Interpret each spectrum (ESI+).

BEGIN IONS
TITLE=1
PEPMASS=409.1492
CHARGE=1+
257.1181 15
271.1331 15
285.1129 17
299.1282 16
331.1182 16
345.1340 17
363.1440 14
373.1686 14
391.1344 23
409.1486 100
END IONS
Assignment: Mass differences fit CH2O2 to 363.1440, CH2O2 + H2O to 345.1340. Likely formula C20H24O9 ([M+H]+, ion C20H25O9+). (p = 0.89). It comes off at 5.5 min.

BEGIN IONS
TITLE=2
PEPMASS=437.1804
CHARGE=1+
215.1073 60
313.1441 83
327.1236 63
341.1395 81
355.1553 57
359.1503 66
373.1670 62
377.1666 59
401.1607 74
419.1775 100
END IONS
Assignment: Peaks explained: 401.1607 C22H25O7+, 341.1395 C20H21O5+, 313.1441 C19H21O4+. Likely formula C22H28O9 ([M+H]+, ion C22H29O9+). (p = 0.94). It comes off at 5.5 min.

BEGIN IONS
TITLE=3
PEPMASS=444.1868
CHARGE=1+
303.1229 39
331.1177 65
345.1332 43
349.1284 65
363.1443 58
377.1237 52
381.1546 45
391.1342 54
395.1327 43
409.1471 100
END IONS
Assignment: Fragment formulas: 349.1284 C18H21O7+, 331.1177 C18H19O6+. Composition C20H30NO10+; not identified further. (p = 1.00). It comes off at 5.5 min.

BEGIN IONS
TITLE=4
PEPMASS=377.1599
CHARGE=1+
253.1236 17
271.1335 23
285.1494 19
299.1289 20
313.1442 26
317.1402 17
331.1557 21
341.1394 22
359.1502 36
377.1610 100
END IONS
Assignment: Mass differences fit H2O to 359.1502, 2 H2O to 341.1394, CH2O2 + H2O to 313.1442. Fragment formulas: 359.1502 C20H23O6+, 313.1442 C19H21O4+, 271.1335 C17H19O3+. Likely formula C20H24O7 ([M+H]+, ion C20H25O7+). (p = 0.76). It comes off at 5.5 min.

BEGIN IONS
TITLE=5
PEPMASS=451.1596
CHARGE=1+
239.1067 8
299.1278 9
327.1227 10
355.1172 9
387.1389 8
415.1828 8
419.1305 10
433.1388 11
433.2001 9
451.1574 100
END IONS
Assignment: Reads as metal adduct ion. (p = 0.50). It comes off at 5.5 min.

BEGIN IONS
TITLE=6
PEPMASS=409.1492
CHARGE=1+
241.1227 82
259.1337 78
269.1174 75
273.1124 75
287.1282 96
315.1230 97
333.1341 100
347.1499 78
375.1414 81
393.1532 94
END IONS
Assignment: Fragment formulas: 347.1499 C19H23O6+, 333.1341 C18H21O6+, 315.1230 C18H19O5+, 287.1282 C17H19O4+, 259.1337 C16H19O3+, 241.1227 C16H17O2+. Likely formula C20H24O9 ([M+H]+, ion C20H25O9+). (p = 0.84). It comes off at 5.6 min.

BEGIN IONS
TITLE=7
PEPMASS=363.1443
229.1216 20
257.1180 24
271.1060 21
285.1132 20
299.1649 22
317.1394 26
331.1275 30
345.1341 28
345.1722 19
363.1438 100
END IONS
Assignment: Mass differences fit H2O to 345.1341, CH2O2 to 317.1394. Main product ions: 345.1341 C19H21O6+, 317.1394 C18H21O5+, 257.1180 C16H17O3+. Likely formula C19H22O7 ([M+H]+, ion C19H23O7+). (p = 0.92). It comes off at 5.6 min.

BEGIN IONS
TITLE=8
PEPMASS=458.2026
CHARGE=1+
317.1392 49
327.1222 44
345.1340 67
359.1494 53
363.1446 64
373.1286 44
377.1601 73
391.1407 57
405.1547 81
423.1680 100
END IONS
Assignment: Fragments: 405.1547 C21H25O8+, 377.1601 C20H25O7+, 345.1340 C19H21O6+. Composition C21H32NO10+; not identified further. (p = 0.99). It comes off at 5.6 min.

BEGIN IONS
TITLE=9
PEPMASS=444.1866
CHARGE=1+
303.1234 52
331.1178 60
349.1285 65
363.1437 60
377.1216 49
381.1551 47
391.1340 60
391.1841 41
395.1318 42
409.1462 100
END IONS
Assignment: Assigned ions: 363.1437 C19H23O7+, 349.1285 C18H21O7+, 331.1178 C18H19O6+. Composition C20H30NO10+; not identified further. (p = 1.00). It comes off at 5.6 min.

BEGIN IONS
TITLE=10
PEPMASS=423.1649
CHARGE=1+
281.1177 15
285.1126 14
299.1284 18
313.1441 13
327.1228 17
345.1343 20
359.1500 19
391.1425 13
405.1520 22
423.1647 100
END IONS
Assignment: Mass differences fit CH2O2 + H2O to 359.1500. Fragments: 359.1500 C20H23O6+, 345.1343 C19H21O6+, 299.1284 C18H19O4+. Likely formula C21H26O9 ([M+H]+, ion C21H27O9+). (p = 0.88). It comes off at 5.6 min.

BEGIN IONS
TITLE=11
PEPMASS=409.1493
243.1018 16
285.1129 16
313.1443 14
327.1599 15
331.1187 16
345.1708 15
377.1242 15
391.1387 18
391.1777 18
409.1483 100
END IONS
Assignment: Mass differences fit H2O to 391.1387, CH4O to 377.1242. Fragments: 391.1387 C20H23O8+, 377.1242 C19H21O8+, 331.1187 C18H19O6+, 313.1443 C19H21O4+, 285.1129 C17H17O4+, 243.1018 C15H15O3+. Likely formula C20H24O9 ([M+H]+, ion C20H25O9+). (p = 0.81). It comes off at 5.7 min.

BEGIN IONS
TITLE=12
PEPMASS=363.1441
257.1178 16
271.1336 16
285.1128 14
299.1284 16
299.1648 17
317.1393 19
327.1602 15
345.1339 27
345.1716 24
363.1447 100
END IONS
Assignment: Mass differences fit H2O to 345.1339, CH2O2 to 317.1393, CH2O2 + H2O to 299.1284. Fragment formulas: 345.1339 C19H21O6+, 317.1393 C18H21O5+, 271.1336 C17H19O3+, 257.1178 C16H17O3+. Likely formula C19H22O7 ([M+H]+, ion C19H23O7+). (p = 0.89). It comes off at 5.7 min.

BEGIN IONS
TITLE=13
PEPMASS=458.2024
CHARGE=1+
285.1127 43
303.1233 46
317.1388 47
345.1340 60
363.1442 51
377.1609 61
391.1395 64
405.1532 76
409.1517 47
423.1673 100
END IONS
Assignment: Peaks explained: 391.1395 C20H23O8+, 377.1609 C20H25O7+. Likely formula C21H28O10 ([M+NH4]+, ion C21H32NO10+). (p = 0.96). It comes off at 5.7 min.

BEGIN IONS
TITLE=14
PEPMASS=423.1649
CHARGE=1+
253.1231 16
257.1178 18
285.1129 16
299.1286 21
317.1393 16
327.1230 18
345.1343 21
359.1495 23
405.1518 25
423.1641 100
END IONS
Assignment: Mass differences fit CH2O2 + H2O to 359.1495. Assigned ions: 359.1495 C20H23O6+, 345.1343 C19H21O6+. Likely formula C21H26O9 ([M+H]+, ion C21H27O9+). (p = 0.86). It comes off at 5.7 min.

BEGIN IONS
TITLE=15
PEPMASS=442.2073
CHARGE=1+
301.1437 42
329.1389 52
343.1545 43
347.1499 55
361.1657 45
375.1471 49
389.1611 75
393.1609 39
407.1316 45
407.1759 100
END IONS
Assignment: Main product ions: 389.1611 C21H25O7+, 361.1657 C20H25O6+, 347.1499 C19H23O6+, 329.1389 C19H21O5+. Likely formula C21H28O9 ([M+NH4]+, ion C21H32NO9+). (p = 0.98). It comes off at 5.8 min.

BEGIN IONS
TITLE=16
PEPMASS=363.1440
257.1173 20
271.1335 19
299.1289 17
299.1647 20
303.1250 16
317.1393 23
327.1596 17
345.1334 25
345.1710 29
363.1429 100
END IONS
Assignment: Mass differences fit H2O to 345.1334, CH2O2 to 317.1393, CH2O2 + H2O to 299.1289. Peaks explained: 345.1334 C19H21O6+, 317.1393 C18H21O5+, 271.1335 C17H19O3+, 257.1173 C16H17O3+. Likely formula C19H22O7 ([M+H]+, ion C19H23O7+). (p = 0.88). It comes off at 5.8 min.

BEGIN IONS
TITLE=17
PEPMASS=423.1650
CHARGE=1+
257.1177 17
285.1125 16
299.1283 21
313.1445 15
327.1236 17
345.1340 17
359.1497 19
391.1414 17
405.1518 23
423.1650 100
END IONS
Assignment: Mass differences fit CH2O2 + H2O to 359.1497. Main product ions: 359.1497 C20H23O6+, 345.1340 C19H21O6+, 327.1236 C19H19O5+, 299.1283 C18H19O4+. Likely formula C21H26O9 ([M+H]+, ion C21H27O9+). Class: Prenol lipids. (p = 0.84). It comes off at 5.8 min.

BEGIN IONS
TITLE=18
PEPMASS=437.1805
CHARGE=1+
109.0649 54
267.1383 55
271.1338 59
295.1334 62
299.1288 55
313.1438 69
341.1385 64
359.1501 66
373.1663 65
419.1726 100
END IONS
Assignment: Peaks explained: 373.1663 C21H25O6+, 359.1501 C20H23O6+, 341.1385 C20H21O5+, 313.1438 C19H21O4+. Likely formula C22H28O9 ([M+H]+, ion C22H29O9+). (p = 0.95). It comes off at 5.9 min.

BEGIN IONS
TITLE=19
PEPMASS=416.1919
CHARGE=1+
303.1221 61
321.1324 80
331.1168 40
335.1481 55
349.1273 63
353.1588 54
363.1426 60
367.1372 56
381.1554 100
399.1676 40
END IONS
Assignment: Mass differences fit H2O + NH3 to 381.1554. Main product ions: 381.1554 C19H25O8+, 303.1221 C17H19O5+. Likely formula C19H26O9 ([M+NH4]+, ion C19H30NO9+). It comes off at 5.9 min.

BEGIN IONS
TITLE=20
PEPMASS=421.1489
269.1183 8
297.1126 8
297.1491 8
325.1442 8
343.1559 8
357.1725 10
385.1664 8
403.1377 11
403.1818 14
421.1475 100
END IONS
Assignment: Mass differences fit H2O to 403.1377. Ion formula probably C21H25O9+. This scan alone may not settle the call. (p = 0.90). It comes off at 5.9 min.

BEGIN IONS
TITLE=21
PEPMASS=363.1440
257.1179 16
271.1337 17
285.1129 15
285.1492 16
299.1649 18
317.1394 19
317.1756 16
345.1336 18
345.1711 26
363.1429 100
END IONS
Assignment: Mass differences fit H2O to 345.1336, CH2O2 to 317.1394. Likely formula C19H22O7 ([M+H]+, ion C19H23O7+). (p = 0.89). It comes off at 5.9 min.

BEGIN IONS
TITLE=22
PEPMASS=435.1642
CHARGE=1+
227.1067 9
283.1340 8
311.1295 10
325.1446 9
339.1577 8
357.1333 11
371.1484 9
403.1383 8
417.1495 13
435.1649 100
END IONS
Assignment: Reads as metal adduct ion. (p = 0.55). It comes off at 6.0 min.

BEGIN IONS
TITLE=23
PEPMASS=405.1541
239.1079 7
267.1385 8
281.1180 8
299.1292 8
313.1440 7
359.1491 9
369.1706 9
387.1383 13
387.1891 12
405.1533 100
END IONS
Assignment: Mass differences fit CH2O2 to 359.1491. Ion formula probably C21H25O8+. This scan alone may not settle the call. (p = 0.78). It comes off at 6.0 min.

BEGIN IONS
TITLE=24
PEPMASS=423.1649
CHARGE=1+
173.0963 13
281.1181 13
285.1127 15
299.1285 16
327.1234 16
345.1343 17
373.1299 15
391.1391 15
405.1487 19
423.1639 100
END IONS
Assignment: Mass differences fit CH4O to 391.1391. Assigned ions: 345.1343 C19H21O6+, 327.1234 C19H19O5+, 299.1285 C18H19O4+. Composition C21H27O9+; not identified further. (p = 1.00). It comes off at 6.0 min.

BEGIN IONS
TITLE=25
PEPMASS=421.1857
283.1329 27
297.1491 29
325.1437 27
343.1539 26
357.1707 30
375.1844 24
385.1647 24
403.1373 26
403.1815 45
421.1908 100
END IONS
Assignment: Mass differences fit 2 H2O to 385.1647, CH2O2 + H2O to 357.1707. Fragment formulas: 357.1707 C21H25O5+, 297.1491 C19H21O3+, 283.1329 C18H19O3+. Likely formula C22H28O8 ([M+H]+, ion C22H29O8+). (p = 0.89). It comes off at 6.0 min.

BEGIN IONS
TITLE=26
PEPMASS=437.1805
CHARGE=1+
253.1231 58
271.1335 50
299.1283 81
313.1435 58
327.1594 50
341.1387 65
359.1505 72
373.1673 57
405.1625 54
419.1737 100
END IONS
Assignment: Main product ions: 359.1505 C20H23O6+, 341.1387 C20H21O5+, 327.1594 C20H23O4+, 313.1435 C19H21O4+, 299.1283 C18H19O4+, 253.1231 C17H17O2+. Likely formula C22H28O9 ([M+H]+, ion C22H29O9+). (p = 0.95). It comes off at 6.1 min.

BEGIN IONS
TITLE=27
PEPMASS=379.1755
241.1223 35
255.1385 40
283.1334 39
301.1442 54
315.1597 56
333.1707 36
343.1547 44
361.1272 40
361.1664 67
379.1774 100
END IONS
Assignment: Mass differences fit 2 H2O to 343.1547, CH2O2 to 333.1707, CH2O2 + H2O to 315.1597. Fragments: 343.1547 C20H23O5+, 315.1597 C19H23O4+, 301.1442 C18H21O4+, 255.1385 C17H19O2+. Likely formula C20H26O7 ([M+H]+, ion C20H27O7+). (p = 0.95). It comes off at 6.1 min.

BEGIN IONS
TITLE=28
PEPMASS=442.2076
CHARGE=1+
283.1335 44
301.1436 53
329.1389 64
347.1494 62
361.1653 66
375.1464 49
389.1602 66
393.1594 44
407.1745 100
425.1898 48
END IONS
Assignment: Likely formula C21H28O9 ([M+NH4]+, ion C21H32NO9+). (p = 0.96). It comes off at 6.1 min.

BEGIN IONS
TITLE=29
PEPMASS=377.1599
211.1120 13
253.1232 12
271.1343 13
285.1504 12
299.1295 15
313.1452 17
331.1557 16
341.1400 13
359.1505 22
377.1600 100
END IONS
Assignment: Mass differences fit H2O to 359.1505, 2 H2O to 341.1400, CH2O2 to 331.1557. Fragments: 359.1505 C20H23O6+, 331.1557 C19H23O5+. Likely formula C20H24O7 ([M+H]+, ion C20H25O7+). (p = 0.75). It comes off at 6.1 min.
Ranked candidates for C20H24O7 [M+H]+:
  Ailanthone, C=C1C(O)C2(O)OCC34C(CC5C(C)=CC(=O)C(O)C5(C)C23)OC(=O)CC14, p=0.07
  CC1C(=O)OC2CC34C5CC(C(C)(C)C)C36CC(=O)OC6OC4(C(=O)O5)C21, p=0.05
  Shinjudilactone, CC1=CC(=O)C(O)C2(C)C1CC1OC(=O)CC3C(C)C4(O)C(=O)OCC13C42, p=0.05
  none of these, p=0.83

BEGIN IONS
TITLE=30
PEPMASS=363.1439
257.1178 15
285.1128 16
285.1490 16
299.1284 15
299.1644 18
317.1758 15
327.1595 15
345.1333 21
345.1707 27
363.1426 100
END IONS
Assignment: Mass differences fit H2O to 345.1333, CH2O2 + H2O to 299.1284. Fragment formulas: 345.1333 C19H21O6+, 285.1490 C18H21O3+. Likely formula C19H22O7 ([M+H]+, ion C19H23O7+). (p = 0.89). It comes off at 6.1 min.

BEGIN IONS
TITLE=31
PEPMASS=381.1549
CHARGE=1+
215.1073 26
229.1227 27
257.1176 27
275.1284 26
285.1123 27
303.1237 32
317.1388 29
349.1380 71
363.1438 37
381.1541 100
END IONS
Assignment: Mass differences fit H2O to 363.1438, CH2O2 + H2O to 317.1388. Main product ions: 363.1438 C19H23O7+, 317.1388 C18H21O5+, 303.1237 C17H19O5+, 285.1123 C17H17O4+. Likely formula C19H24O8 ([M+H]+, ion C19H25O8+). (p = 0.93). It comes off at 6.1 min.

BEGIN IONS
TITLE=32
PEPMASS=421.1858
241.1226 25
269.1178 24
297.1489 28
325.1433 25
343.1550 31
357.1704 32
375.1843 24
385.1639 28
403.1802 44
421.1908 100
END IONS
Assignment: Mass differences fit 2 H2O to 385.1639, CH2O2 + H2O to 357.1704, C6H12O6 to 241.1226. Fragment formulas: 357.1704 C21H25O5+, 343.1550 C20H23O5+. Likely formula C22H28O8 ([M+H]+, ion C22H29O8+). (p = 0.92). It comes off at 6.1 min.

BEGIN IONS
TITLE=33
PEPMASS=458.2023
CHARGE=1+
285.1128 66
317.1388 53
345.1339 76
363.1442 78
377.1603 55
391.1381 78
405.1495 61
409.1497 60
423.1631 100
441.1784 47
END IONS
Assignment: Main product ions: 409.1497 C20H25O9+, 391.1381 C20H23O8+, 377.1603 C20H25O7+, 363.1442 C19H23O7+, 345.1339 C19H21O6+, 317.1388 C18H21O5+. Likely formula C21H28O10 ([M+NH4]+, ion C21H32NO10+). (p = 0.97). It comes off at 6.2 min.

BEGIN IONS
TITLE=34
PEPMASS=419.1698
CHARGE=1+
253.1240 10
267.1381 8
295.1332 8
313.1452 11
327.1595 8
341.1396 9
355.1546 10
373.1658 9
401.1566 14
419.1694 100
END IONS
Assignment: Mass differences fit CH2O2 + H2O to 355.1546. Fragments: 373.1658 C21H25O6+, 355.1546 C21H23O5+, 341.1396 C20H21O5+, 327.1595 C20H23O4+, 295.1332 C19H19O3+, 267.1381 C18H19O2+. Composition C22H27O8+; not identified further. (p = 0.98). It comes off at 6.2 min.

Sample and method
Source given for the study: environmental samples
MS platform: Q Exactive
Study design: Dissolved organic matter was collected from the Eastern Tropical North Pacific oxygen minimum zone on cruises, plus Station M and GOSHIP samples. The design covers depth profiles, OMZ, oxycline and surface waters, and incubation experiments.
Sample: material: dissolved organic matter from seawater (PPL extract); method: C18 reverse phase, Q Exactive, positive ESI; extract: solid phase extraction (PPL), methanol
Study: Lab ETNP 2017 and 2018
Keywords: DOM, marine metabolomes
